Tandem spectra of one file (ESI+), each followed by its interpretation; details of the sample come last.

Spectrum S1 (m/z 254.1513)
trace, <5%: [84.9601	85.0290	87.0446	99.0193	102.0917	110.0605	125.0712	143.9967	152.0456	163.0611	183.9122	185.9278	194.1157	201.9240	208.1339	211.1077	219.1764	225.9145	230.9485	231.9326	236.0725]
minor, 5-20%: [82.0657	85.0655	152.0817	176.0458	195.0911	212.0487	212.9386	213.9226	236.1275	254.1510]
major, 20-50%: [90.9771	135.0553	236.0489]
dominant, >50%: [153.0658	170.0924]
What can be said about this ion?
By mass alone: 152.0817 C7H10N3O+, 85.0655 C5H9O+, 82.0657 C5H8N+. It comes off at 2.8 min.

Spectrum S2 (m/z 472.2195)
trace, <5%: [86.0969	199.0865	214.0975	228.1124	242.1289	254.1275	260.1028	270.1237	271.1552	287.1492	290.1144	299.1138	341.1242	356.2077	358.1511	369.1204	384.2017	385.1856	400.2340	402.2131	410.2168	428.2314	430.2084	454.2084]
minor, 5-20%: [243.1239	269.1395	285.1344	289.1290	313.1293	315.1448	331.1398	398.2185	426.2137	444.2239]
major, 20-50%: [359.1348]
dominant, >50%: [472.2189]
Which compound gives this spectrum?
C23H30N5O6+; most likely C23H29N5O6 as [M+H]+. No structure assigned. It comes off at 2.8 min.
Ranked candidates for C23H29N5O6 [M+H]+: CC(=O)NC1Cc2ccc(O)c(c2)-n2cncc2CC(C(=O)O)NC(=O)C(CC(C)C)NC1=O (in silico): 0.10 | none of these: 0.90
Annotated peaks: 199.0865 C12H11N2O+ | 214.0975 C12H12N3O+ | 228.1124 C13H14N3O+ | 260.1028 C13H14N3O3+ | 269.1395 C15H17N4O+ | 289.1290 C14H17N4O3+ loss of C9H13NO3 | 313.1293 C16H17N4O3+ loss of C7H13NO3 | 315.1448 C16H19N4O3+ loss of C7H11NO3 | 331.1398 C16H19N4O4+ loss of C7H11NO2 | 359.1348 C17H19N4O5+ loss of C6H11NO | 369.1204 C18H17N4O5+ loss of C5H13NO | 398.2185 C21H28N5O3+ loss of C2H2O3 | 400.2340 C21H30N5O3+ loss of C2O3 | 426.2137 C22H28N5O4+ loss of CH2O2 | 430.2084 C21H28N5O5+ loss of C2H2O | 444.2239 C22H30N5O5+ loss of CO | 454.2084 C23H28N5O5+ loss of H2O | 472.2189 C23H30N5O6+ precursor

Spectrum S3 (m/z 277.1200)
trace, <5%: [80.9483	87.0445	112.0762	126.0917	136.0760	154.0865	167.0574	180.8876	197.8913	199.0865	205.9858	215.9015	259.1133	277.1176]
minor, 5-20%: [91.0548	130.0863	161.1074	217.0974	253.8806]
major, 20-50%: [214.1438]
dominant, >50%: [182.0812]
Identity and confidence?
By mass alone: 161.1074 C10H13N2+, 91.0548 C7H7+. Formula candidates: C14H17N2O4+ (66% of fragment height). It comes off at 2.6 min.

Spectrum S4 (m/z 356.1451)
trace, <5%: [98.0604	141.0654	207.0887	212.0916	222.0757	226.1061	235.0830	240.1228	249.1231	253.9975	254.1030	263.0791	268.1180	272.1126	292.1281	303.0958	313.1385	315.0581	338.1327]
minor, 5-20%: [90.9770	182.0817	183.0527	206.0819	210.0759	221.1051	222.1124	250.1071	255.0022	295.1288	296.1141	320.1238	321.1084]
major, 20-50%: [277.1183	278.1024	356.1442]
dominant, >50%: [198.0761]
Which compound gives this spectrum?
Reads as calcium adduct ion (CaC11H28N2O8+). It comes off at 2.7 min.

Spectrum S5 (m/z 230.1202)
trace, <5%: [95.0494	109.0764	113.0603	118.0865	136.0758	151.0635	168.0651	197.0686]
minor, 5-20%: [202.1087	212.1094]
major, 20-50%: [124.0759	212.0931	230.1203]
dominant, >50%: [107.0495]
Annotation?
Precursor loses H2O to 212.1094. Formula candidates: C11H20NO2S+ (65% of fragment height). It comes off at 2.8 min.

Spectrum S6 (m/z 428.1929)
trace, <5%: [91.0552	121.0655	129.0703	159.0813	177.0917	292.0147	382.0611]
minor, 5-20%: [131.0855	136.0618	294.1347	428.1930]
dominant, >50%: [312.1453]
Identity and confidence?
By mass alone: 131.0855 C10H11+. It comes off at 2.6 min.

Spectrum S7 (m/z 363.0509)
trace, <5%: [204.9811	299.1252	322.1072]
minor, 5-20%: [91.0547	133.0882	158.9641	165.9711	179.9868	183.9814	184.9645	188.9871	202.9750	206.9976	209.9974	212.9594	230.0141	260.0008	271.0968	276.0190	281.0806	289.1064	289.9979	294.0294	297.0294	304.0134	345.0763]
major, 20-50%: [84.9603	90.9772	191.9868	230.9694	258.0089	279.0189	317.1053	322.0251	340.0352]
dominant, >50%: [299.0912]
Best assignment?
Reads as iron adduct ion (FeC14H20O6Na+). It comes off at 2.7 min.

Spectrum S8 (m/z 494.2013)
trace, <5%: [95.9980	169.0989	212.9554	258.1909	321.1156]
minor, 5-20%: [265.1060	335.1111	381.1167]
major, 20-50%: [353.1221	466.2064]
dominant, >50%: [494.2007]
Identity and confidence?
C23H29N5NaO6+; most likely C23H29N5O6 as [M+Na]+. No structure assigned. This ion alone may not settle the call. It comes off at 2.7 min.
Annotated peaks: 335.1111 C16H16N4NaO3+ loss of C7H13NO3 | 353.1221 C16H18N4NaO4+ loss of C7H11NO2 | 381.1167 C17H18N4NaO5+ loss of C6H11NO | 466.2064 C22H29N5NaO5+ loss of CO | 494.2007 C23H29N5NaO6+ precursor

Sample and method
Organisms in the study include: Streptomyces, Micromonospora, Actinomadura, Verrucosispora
Acquired on: Q Exactive
Sample: medium: medium A1; material: bacterial culture crude extract; method: Q Exactive, C18, positive mode; strain: PTE-034; time: 7 days; extract: ethyl acetate
Data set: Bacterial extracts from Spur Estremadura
